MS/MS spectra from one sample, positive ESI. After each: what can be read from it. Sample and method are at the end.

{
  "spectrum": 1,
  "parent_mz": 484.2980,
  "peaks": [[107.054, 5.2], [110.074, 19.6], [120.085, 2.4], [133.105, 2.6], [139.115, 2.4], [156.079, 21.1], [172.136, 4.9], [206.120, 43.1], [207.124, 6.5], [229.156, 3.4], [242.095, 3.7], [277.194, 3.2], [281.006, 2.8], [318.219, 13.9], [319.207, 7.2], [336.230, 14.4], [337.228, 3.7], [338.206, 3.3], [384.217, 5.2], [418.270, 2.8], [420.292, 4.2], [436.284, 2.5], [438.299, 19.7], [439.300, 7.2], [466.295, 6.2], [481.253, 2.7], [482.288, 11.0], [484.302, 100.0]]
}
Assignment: Small ions: 172.136 C9H18NO2+. RT = 238 s

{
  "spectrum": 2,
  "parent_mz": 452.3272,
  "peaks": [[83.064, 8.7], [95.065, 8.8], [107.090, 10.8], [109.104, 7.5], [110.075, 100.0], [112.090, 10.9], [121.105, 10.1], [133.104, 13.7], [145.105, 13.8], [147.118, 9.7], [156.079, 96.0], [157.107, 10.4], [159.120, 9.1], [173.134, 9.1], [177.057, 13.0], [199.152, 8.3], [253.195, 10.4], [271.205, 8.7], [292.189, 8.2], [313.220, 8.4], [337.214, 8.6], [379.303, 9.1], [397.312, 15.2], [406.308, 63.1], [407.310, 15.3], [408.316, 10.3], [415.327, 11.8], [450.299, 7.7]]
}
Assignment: Small ions: 147.118 C11H15+. RT = 278 s

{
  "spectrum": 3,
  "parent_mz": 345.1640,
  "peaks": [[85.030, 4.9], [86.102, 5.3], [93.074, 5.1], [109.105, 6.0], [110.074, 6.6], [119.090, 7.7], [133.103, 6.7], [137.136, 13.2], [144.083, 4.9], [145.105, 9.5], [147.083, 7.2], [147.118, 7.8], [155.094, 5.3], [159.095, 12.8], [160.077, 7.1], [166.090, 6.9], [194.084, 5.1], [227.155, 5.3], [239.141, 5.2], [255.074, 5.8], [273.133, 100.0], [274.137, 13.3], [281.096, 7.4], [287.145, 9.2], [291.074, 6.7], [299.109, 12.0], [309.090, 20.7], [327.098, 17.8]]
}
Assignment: Small ions: 133.103 C10H13+. Ranked ion formulas (unconfirmed): C19H25N2O2S+ (61% of fragment height). RT = 233 s

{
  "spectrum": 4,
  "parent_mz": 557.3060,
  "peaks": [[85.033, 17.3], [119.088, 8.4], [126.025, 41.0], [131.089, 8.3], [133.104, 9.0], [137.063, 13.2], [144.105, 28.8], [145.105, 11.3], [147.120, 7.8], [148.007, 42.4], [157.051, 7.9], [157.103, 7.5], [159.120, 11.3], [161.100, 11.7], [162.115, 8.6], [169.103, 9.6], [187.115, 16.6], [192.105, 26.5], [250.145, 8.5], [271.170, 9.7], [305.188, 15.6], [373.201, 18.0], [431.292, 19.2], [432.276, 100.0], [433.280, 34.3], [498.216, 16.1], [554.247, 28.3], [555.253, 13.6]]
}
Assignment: Small ions: 169.103 C13H13+, 157.103 C12H13+. RT = 278 s

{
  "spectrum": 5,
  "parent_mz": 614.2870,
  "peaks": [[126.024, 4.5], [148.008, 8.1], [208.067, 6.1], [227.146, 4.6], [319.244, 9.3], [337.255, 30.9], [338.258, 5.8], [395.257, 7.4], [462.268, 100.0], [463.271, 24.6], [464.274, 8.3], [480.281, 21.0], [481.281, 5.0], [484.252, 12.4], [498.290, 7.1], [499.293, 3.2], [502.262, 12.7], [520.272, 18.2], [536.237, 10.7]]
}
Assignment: Tentatively 3-Sulfocholyltaurine, CC(CCC(=O)NCCS(=O)(=O)O)C1CCC2C3C(O)CC4CC(OS(=O)(=O)O)CCC4(C)C3CC(O)C12C or a related isomer (C26H45NO10S2, [M+NH4]+). Class: Steroids and steroid derivatives. What was isolated is the M+1 isotope of that ion. Estimated probability 0.51. RT = 249 s

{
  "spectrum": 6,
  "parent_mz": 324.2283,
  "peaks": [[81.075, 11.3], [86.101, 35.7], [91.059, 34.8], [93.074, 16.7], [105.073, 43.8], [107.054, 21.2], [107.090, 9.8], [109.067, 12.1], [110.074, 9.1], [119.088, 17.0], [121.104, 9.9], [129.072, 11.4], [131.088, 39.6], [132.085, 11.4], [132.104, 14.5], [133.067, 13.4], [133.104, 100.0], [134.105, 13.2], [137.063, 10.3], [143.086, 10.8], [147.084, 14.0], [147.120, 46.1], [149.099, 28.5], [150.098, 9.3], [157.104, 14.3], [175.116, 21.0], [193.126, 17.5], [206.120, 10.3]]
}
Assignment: Small ions: 132.104 C6H14NO2+, 109.067 C7H9O+. RT = 236 s

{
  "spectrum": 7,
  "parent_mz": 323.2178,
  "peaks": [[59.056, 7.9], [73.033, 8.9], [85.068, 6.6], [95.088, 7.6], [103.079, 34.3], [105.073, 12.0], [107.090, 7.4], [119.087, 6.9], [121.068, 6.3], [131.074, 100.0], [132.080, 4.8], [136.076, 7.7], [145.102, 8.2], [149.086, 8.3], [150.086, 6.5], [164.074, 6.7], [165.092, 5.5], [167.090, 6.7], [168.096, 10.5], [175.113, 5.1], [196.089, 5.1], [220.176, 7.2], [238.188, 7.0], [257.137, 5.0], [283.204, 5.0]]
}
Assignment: Small ions: 145.102 C11H13+, 119.087 C9H11+. RT = 243 s

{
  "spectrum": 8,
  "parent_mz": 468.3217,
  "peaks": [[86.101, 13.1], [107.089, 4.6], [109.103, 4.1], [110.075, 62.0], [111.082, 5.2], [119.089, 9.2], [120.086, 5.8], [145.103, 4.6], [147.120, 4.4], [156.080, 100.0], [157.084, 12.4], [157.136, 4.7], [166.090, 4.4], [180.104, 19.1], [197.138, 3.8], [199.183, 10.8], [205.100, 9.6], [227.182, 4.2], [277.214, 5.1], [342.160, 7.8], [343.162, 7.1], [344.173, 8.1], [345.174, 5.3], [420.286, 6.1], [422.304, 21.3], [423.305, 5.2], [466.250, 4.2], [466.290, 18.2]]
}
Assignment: Tentatively CCC=CCC=CCC=CCC=CCC=CCCCCCC(=O)NC(Cc1ncc[nH]1)C(=O)O or a related isomer (C28H41N3O3, [M+H]+). A better scan would help confirm this. Estimated probability 0.60. RT = 255 s.
Annotated peaks: 109.103 C8H13+ | 111.082 C7H11O+ | 145.103 C11H13+ | 157.136 C8H17N2O+ | 180.104 C10H14NO2+ | 199.183 C11H23N2O+ | 205.100 C11H13N2O2+ | 227.182 C17H23+
Ranked candidates for C28H41N3O3 [M+H]+: CCC=CCC=CCC=CCC=CCC=CCCCCCC(=O)NC(Cc1ncc[nH]1)C(=O)O, p=0.18 | other, p=0.82

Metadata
Sample origin: Mus musculus
Acquired on: impact
Latitude and longitude as deposited: 32.84 N, 117.26 W
Extract: 50% methanol
Infection phase: post
Material: feces
Treatment: uninfected control
Health: healthy
Method: LC-MS C18 positive ESI, maXis Impact
Time: day 3 post-infection
